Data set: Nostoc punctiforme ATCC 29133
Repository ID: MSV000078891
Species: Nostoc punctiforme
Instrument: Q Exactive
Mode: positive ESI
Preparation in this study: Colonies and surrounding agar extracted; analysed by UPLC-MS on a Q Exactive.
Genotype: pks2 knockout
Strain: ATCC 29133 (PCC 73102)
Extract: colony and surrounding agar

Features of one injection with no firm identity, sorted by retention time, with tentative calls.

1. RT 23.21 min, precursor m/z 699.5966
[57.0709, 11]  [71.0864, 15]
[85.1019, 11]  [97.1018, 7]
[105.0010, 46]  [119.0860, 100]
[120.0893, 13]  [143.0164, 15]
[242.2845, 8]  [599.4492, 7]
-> Tentative composition C42H83O5S+. Estimated probability 0.61.
Peak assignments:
  57.0709 = C4H9+
  71.0864 = C5H11+
  85.1019 = C6H13+
  97.1018 = C7H13+
  105.0010 = C3H5O2S+
  119.0860 = C9H11+
  143.0164 = C6H7O2S+

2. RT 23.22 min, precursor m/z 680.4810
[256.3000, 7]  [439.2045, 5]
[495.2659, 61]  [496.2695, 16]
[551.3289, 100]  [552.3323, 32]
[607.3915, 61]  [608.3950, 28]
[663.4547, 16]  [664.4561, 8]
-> Likely Tris(2,4-di-tert-butylphenyl)phosphate, CC(C)(C)c1ccc(OP(=O)(Oc2ccc(C(C)(C)C)cc2C(C)(C)C)Oc2ccc(C(C)(C)C)cc2C(C)(C)C)c(C(C)(C)C)c1 (C42H63O4P, [M+NH4]+). Likely class: Organic phosphoric acids and derivatives. Estimated probability 0.79.
Peak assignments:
  256.3000 = C17H38N+
  439.2045 = C26H32O4P+
  495.2659 = C30H40O4P+ (loss of C12H27N)
  551.3289 = C34H48O4P+ (loss of C8H19N)
  607.3915 = C38H56O4P+ (loss of C4H11N)
  663.4547 = C42H64O4P+ (loss of NH3)
Structure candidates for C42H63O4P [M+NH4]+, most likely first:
  Tris(2,4-di-tert-butylphenyl)phosphate, CC(C)(C)c1ccc(OP(=O)(Oc2ccc(C(C)(C)C)cc2C(C)(C)C)Oc2ccc(C(C)(C)C)cc2C(C)(C)C)c(C(C)(C)C)c1 (0.79)
  none of these (0.21)

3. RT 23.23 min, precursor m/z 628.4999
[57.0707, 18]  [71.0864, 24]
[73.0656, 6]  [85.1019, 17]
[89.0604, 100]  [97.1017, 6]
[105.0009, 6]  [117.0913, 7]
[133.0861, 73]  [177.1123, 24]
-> C32H70NO10+; most likely C32H66O10 as [M+NH4]+. No structure assigned. Likely class: Organooxygen compounds. Estimated probability 0.97.
Peak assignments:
  57.0707 = C4H9+
  71.0864 = C5H11+
  73.0656 = C4H9O+
  85.1019 = C6H13+
  89.0604 = C4H9O2+
  97.1017 = C7H13+
  117.0913 = C6H13O2+
  133.0861 = C6H13O3+
  177.1123 = C8H17O4+
Structure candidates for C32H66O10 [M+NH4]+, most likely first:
  CCCCCCCCCCCCCCOCCOCCOCCOCCOCCOCCOCCOCCOCCO (0.30)
  none of these (0.70)

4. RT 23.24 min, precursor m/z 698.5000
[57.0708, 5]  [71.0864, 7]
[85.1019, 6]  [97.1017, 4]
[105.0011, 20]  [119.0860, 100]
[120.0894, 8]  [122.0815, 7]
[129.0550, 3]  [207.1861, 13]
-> By mass alone: 122.0815 C4H12NO3+, 119.0860 C9H11+, 85.1019 C6H13+, 71.0864 C5H11+, 57.0708 C4H9+. No confident formula. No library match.

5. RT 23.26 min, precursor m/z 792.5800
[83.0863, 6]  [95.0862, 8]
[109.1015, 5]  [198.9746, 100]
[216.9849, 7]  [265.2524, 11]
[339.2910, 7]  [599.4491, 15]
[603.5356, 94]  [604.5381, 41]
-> Tentative composition C42H83NO10P+. Likely class: Glycerophospholipids. Estimated probability 0.89.
Peak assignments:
  83.0863 = C6H11+
  95.0862 = C7H11+
  109.1015 = C8H13+
  265.2524 = C18H33O+
  339.2910 = C21H39O3+
  599.4491 = C34H64O6P+ (loss of C8H19NO4)
  603.5356 = C39H71O4+ (loss of C3H12NO6P)

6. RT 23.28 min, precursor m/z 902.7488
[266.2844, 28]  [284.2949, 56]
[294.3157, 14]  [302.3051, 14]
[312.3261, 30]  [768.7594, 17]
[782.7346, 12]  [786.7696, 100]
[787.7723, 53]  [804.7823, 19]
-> No confident formula. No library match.

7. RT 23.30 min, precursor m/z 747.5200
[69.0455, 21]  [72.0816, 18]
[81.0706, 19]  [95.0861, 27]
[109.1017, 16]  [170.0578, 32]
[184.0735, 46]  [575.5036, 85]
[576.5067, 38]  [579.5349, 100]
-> By mass alone: 109.1017 C8H13+, 95.0861 C7H11+, 81.0706 C6H9+, 72.0816 C4H10N+, 69.0455 C3H5N2+. No confident formula. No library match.

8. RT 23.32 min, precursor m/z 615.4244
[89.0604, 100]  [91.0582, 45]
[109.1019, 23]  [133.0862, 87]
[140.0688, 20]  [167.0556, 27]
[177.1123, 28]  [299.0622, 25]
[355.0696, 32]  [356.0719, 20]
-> Tentatively CC(O)CCCCCCCCCCCCCCCCCCCCCC(O)CCOC1OC(CO)C(O)C(O)C1O or a related isomer (C32H64O8, [M+K]+). This ion alone may not settle the call. Estimated probability 0.66.
Peak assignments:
  109.1019 = C8H13+
  167.0556 = C5H11O6+

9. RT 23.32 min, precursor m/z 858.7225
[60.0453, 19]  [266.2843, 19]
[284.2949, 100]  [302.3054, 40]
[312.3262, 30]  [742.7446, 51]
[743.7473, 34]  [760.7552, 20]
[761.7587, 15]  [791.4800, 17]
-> By mass alone: 60.0453 C2H6NO+. No confident formula. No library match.

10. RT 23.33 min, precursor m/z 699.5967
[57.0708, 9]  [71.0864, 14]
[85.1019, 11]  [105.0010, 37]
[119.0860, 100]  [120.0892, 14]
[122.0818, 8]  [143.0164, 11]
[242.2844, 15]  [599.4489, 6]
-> Tentative composition C42H83O5S+. This scan alone may not settle the call. Estimated probability 0.64.
Peak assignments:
  57.0708 = C4H9+
  71.0864 = C5H11+
  85.1019 = C6H13+
  105.0010 = C3H5O2S+
  119.0860 = C9H11+
  143.0164 = C6H7O2S+
Structure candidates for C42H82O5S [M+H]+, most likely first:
  octadecyl 3-(3-octadecoxy-3-oxopropyl)sulfinylpropanoate, CCCCCCCCCCCCCCCCCCOC(=O)CCS(=O)CCC(=O)OCCCCCCCCCCCCCCCCCC (0.14)
  none of these (0.86)

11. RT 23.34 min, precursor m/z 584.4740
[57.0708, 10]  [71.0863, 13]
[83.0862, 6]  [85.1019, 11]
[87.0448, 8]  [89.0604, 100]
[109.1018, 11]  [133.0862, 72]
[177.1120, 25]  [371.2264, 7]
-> Tentatively CCCCCCCCCCCCCCOCCOCCOCCOCCOCCOCCOCCOCCO or a related isomer (C30H62O9, [M+NH4]+). Likely class: Organooxygen compounds. Estimated probability 0.51.
Peak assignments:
  57.0708 = C4H9+
  71.0863 = C5H11+
  83.0862 = C6H11+
  85.1019 = C6H13+
  87.0448 = C4H7O2+
  89.0604 = C4H9O2+
  109.1018 = C8H13+
  133.0862 = C6H13O3+
  177.1120 = C8H17O4+
Structure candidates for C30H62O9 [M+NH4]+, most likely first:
  CCCCCCCCCCCCCCOCCOCCOCCOCCOCCOCCOCCOCCO (0.34)
  none of these (0.66)

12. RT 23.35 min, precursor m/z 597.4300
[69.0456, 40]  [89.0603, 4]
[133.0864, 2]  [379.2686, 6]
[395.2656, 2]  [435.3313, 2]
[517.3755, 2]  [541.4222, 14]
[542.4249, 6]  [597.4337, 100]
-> By mass alone: 89.0603 C4H9O2+, 69.0456 C3H5N2+. No confident formula. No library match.

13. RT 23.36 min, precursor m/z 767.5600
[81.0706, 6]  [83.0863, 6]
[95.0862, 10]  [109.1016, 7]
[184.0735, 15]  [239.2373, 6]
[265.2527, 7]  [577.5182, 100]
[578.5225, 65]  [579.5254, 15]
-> By mass alone: 109.1016 C8H13+, 95.0862 C7H11+, 83.0863 C6H11+, 81.0706 C6H9+. No confident formula. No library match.

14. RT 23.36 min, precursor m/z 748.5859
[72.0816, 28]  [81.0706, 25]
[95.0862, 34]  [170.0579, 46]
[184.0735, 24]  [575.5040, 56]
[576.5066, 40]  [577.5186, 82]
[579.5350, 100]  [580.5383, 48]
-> By mass alone: 95.0862 C7H11+, 81.0706 C6H9+, 72.0816 C4H10N+. No confident formula. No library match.

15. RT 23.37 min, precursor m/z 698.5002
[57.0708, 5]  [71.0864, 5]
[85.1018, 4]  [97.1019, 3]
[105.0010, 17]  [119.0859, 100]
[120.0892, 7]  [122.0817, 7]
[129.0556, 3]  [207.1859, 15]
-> By mass alone: 122.0817 C4H12NO3+, 119.0859 C9H11+, 57.0708 C4H9+. No confident formula. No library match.

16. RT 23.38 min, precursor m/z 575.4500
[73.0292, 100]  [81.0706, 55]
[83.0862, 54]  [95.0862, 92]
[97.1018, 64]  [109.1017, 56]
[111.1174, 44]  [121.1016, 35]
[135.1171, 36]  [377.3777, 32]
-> By mass alone: 135.1171 C10H15+, 121.1016 C9H13+, 111.1174 C8H15+, 109.1017 C8H13+, 97.1018 C7H13+, 95.0862 C7H11+, 83.0862 C6H11+, 81.0706 C6H9+, 73.0292 C3H5O2+. Tentative formulas, best first: C32H63O8+ (score 0.36, explains 96%). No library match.

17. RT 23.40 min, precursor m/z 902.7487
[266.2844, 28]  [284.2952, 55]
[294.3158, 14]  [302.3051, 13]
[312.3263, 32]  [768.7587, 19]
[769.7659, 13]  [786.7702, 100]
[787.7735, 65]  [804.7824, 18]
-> No confident formula. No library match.

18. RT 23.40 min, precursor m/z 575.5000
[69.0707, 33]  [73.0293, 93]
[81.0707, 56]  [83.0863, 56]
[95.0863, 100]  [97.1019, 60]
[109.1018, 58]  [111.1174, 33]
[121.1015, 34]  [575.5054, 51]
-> C37H67O4+; most likely C37H68O5 as [M+H-H2O]+. No structure assigned. Likely class: Glycerolipids. Estimated probability 0.77.
Peak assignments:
  69.0707 = C5H9+
  73.0293 = C3H5O2+
  81.0707 = C6H9+
  83.0863 = C6H11+
  95.0863 = C7H11+
  97.1019 = C7H13+
  109.1018 = C8H13+
  111.1174 = C8H15+
  121.1015 = C9H13+
  575.5054 = C37H67O4+ (precursor)

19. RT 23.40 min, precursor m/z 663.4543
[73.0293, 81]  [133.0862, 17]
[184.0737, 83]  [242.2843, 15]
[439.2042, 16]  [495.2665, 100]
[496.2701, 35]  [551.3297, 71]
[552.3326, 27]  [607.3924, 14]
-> Losses from the precursor: C4H8 to 607.3924. By mass alone: 73.0293 C3H5O2+. No confident formula. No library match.

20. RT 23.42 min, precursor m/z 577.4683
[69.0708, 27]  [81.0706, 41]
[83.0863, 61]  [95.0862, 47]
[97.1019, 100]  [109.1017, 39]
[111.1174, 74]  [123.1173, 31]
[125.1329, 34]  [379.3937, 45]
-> Likely CC(O)CCCCCCCCCCCCCCCCCCCCCC(O)CCOC1OC(CO)C(O)C(O)C1O or a close isomer (C32H64O8, [M+H]+). Likely class: Fatty Acyls. Estimated probability 0.88.
Peak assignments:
  69.0708 = C5H9+
  81.0706 = C6H9+
  83.0863 = C6H11+
  95.0862 = C7H11+
  97.1019 = C7H13+
  109.1017 = C8H13+
  111.1174 = C8H15+
  123.1173 = C9H15+
  125.1329 = C9H17+
  379.3937 = C26H51O+ (loss of C6H14O7)
Structure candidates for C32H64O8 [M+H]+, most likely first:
  CC(O)CCCCCCCCCCCCCCCCCCCCCC(O)CCOC1OC(CO)C(O)C(O)C1O (0.39)
  none of these (0.61)

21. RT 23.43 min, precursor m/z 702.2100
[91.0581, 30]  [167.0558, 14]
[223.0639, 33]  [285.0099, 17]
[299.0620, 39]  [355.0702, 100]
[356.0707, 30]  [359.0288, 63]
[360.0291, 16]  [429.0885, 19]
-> Likely siloxane background ion. Estimated probability 0.95.

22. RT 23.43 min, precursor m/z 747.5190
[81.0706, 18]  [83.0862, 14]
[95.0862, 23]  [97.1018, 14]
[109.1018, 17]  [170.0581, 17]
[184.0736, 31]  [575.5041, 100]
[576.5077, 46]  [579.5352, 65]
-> By mass alone: 109.1018 C8H13+, 97.1018 C7H13+, 95.0862 C7H11+, 83.0862 C6H11+, 81.0706 C6H9+. No confident formula. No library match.

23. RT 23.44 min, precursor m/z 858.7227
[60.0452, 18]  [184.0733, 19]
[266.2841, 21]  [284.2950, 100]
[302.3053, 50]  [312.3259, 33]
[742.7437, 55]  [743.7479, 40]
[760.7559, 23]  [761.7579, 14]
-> By mass alone: 60.0452 C2H6NO+. No confident formula. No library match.

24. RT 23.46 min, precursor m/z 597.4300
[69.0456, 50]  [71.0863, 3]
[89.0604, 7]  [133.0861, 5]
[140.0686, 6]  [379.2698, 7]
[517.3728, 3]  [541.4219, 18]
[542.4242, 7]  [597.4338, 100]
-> By mass alone: 89.0604 C4H9O2+, 71.0863 C5H11+, 69.0456 C3H5N2+. No confident formula. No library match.

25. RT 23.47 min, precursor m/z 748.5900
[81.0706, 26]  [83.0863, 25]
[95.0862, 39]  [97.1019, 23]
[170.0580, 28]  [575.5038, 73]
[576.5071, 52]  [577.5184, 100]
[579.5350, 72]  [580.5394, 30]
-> By mass alone: 97.1019 C7H13+, 95.0862 C7H11+, 83.0863 C6H11+, 81.0706 C6H9+. No confident formula. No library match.

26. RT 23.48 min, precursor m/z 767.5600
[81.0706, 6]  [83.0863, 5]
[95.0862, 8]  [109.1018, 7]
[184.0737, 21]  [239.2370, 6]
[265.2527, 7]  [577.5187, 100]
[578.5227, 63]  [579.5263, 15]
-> By mass alone: 109.1018 C8H13+, 95.0862 C7H11+, 83.0863 C6H11+, 81.0706 C6H9+. No confident formula. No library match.

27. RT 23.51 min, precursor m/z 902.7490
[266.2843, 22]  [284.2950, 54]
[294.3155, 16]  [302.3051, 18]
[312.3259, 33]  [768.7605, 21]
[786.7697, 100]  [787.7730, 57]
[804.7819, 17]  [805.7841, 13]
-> No confident formula. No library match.

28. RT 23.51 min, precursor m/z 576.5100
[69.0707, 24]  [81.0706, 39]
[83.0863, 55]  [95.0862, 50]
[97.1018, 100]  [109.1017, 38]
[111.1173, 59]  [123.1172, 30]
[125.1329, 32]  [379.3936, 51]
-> By mass alone: 125.1329 C9H17+, 123.1172 C9H15+, 111.1173 C8H15+, 109.1017 C8H13+, 97.1018 C7H13+, 95.0862 C7H11+, 83.0863 C6H11+, 81.0706 C6H9+, 69.0707 C5H9+. Tentative formulas, best first: C35H66N3O3+ (score 0.33, explains 100%); C40H66NO+ (score 0.14, explains 100%). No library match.

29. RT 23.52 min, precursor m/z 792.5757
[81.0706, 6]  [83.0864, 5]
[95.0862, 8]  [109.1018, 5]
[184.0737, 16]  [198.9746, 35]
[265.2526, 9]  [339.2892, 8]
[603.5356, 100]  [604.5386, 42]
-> Tentative composition C42H83NO10P+. Likely class: Glycerophospholipids. Estimated probability 0.89.
Peak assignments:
  81.0706 = C6H9+
  83.0864 = C6H11+
  95.0862 = C7H11+
  109.1018 = C8H13+
  184.0737 = C5H15NO4P+
  265.2526 = C18H33O+
  339.2892 = C21H39O3+
  603.5356 = C39H71O4+ (loss of C3H12NO6P)

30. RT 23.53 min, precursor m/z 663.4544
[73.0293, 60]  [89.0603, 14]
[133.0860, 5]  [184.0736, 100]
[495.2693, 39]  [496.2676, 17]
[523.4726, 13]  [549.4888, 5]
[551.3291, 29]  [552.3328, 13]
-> By mass alone: 89.0603 C4H9O2+, 73.0293 C3H5O2+. No confident formula. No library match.

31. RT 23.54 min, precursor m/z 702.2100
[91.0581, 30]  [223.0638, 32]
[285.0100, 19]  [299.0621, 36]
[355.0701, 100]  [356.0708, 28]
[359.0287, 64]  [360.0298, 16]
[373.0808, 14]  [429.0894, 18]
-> Likely siloxane background ion. Estimated probability 0.95.

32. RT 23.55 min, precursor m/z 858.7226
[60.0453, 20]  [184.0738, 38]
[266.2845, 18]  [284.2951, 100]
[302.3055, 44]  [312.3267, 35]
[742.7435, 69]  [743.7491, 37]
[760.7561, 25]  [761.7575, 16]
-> By mass alone: 60.0453 C2H6NO+. No confident formula. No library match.

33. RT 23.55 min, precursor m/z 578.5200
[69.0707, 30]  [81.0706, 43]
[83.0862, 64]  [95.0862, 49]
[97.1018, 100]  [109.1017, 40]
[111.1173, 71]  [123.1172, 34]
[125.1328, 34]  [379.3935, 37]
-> Tentative composition C37H69O4+. What was isolated is the M+1 isotope of that ion. Estimated probability 0.64.

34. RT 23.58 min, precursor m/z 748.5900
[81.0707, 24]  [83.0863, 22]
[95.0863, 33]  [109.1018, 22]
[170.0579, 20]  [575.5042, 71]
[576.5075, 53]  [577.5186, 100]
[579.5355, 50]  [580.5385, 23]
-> By mass alone: 109.1018 C8H13+, 95.0863 C7H11+, 83.0863 C6H11+, 81.0707 C6H9+. No confident formula. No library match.
